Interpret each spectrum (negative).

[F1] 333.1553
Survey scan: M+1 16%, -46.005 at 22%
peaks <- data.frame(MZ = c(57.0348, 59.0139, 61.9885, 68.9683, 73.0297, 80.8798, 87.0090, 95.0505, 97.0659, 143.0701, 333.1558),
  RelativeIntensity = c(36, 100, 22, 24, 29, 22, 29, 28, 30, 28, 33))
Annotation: Composition C15H25O8-; not identified further. This scan alone may not settle the call. Retention 1661 s. Collision energy 30.
Assigned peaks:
- 57.0348 C3H5O-
- 59.0139 C2H3O2-
- 73.0297 C3H5O2-
- 87.0090 C3H3O3-
- 95.0505 C6H7O-
- 97.0659 C6H9O-
- 333.1558 C15H25O8- precursor

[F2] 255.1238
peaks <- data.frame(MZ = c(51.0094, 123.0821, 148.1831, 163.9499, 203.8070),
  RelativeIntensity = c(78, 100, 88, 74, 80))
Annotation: Tentative composition C13H19O5-. This scan alone may not settle the call. The spectrum may be mixed. Retention 1680 s. Collision energy 30.

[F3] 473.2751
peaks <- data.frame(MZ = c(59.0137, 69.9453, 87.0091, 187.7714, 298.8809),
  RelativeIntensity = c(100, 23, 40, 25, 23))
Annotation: Candidate ion formulas, none certain: C24H41O9- (score 0.65, explains 53%). Under C24H41O9-: fragments: 87.0091 C3H3O3-, 59.0137 C2H3O2-. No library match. The spectrum may be mixed. Retention 1646 s. Collision energy 30.

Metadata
Sample origin: Caenorhabditis elegans
Instrument: Thermo Orbitrap ID-X Tribrid
Preparation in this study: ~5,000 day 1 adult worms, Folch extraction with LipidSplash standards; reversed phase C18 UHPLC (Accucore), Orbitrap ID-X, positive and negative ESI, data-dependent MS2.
Method: negative mode lipidomics, C18
Medium: NGM plates with OP50, 51 mM NaCl
Genotype: wild type
Time: day 1 adult
Material: whole worms (day 1 adults)
Data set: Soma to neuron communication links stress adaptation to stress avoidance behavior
